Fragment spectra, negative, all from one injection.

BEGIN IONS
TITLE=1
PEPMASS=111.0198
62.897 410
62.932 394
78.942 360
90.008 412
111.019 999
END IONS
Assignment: Reads as inorganic or metal-containing ion. RT = 473 s Energy setting: 35.

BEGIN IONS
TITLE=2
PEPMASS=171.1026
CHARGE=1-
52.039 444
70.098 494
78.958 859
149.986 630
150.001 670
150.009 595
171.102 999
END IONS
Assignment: Best ion formula, uncertain: C9H15O3-. This scan alone may not settle the call. Much of the strong signal is not assigned to this ion. RT = 476 s Energy setting: 35.

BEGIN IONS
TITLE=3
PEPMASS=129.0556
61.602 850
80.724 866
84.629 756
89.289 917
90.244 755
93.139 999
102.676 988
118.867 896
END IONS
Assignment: Best ion formula, uncertain: C6H9O3-. This scan alone may not settle the call. Much of the strong signal is not assigned to this ion. RT = 478 s Energy setting: 35.

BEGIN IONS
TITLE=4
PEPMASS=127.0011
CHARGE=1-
51.317 18
59.014 999 C2H3O2- loss of CHNaO2
71.599 18
75.690 20
86.690 20
100.820 19
106.893 21
110.536 18
END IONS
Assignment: Best ion formula, uncertain: C3H4NaO4-. Another ion of the same compound would help confirm this. RT = 482 s Energy setting: 35.

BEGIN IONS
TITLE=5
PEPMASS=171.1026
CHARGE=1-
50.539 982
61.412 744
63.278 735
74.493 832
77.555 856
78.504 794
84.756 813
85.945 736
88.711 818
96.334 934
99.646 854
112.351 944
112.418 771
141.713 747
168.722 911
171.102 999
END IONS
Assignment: Best ion formula, uncertain: C9H15O3-. This scan alone may not settle the call. Much of the strong signal is not assigned to this ion. RT = 481 s Energy setting: 35.

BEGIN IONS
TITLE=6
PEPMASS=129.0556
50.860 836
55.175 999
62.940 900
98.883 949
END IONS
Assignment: Composition C6H9O3-; not identified further. This scan alone may not settle the call. Much of the strong signal is not assigned to this ion. RT = 472 s Energy setting: 35.

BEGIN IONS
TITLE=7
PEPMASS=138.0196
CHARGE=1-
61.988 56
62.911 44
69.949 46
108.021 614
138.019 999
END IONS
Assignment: Ion C6H4NO3-, likely [M-H]- of C6H5NO3; structure open. RT = 473 s Energy setting: 35.

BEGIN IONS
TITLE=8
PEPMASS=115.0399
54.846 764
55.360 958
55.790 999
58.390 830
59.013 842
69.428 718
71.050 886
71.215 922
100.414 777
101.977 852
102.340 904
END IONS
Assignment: Composition C5H7O3-; not identified further. Much of the strong signal is not assigned to this ion. The spectrum may be mixed. RT = 480 s Energy setting: 35.

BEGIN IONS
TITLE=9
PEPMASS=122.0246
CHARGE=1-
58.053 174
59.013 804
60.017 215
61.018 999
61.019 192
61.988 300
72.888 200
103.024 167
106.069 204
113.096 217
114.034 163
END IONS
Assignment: Composition C6H4NO2-; not identified further. This scan alone may not settle the call. Much of the strong signal is not assigned to this ion. RT = 479 s Energy setting: 35.

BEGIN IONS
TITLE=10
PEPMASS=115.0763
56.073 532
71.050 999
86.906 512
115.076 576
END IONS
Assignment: Best ion formula, uncertain: C6H11O2-. This scan alone may not settle the call. The spectrum may be mixed. RT = 477 s Energy setting: 35.

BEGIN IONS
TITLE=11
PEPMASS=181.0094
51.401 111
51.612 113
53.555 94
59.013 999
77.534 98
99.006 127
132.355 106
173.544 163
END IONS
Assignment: Reads as salt cluster ion (C4H7O5Na2-). RT = 479 s Energy setting: 35.

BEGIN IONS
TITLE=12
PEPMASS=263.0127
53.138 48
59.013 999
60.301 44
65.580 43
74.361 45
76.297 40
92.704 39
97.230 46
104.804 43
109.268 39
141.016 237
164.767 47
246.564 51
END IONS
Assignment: Reads as salt cluster ion (C6H10O7Na3-). The spectrum may be mixed. RT = 476 s Energy setting: 35.

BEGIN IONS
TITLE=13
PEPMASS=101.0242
57.034 212 C3H5O- loss of CO2
59.014 999 C2H3O2- loss of C2H2O
89.963 219
96.874 181
END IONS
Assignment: Best ion formula, uncertain: C4H5O3-. RT = 476 s Energy setting: 35.

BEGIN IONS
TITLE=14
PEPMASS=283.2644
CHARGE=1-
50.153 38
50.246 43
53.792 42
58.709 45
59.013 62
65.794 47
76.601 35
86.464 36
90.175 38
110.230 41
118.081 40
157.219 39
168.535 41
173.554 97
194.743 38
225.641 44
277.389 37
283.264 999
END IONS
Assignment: Composition C18H35O2-; not identified further. This scan alone may not settle the call. RT = 477 s Energy setting: 35.

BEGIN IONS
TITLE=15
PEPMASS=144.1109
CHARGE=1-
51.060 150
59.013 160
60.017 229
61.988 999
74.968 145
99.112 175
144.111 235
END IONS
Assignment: Best ion formula, uncertain: C8H15O2-. What was isolated is the M+1 isotope of that ion. RT = 481 s Energy setting: 35.

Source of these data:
Organism: Vibrio cholerae
Instrument: Thermo Fusion Orbitrap
Sample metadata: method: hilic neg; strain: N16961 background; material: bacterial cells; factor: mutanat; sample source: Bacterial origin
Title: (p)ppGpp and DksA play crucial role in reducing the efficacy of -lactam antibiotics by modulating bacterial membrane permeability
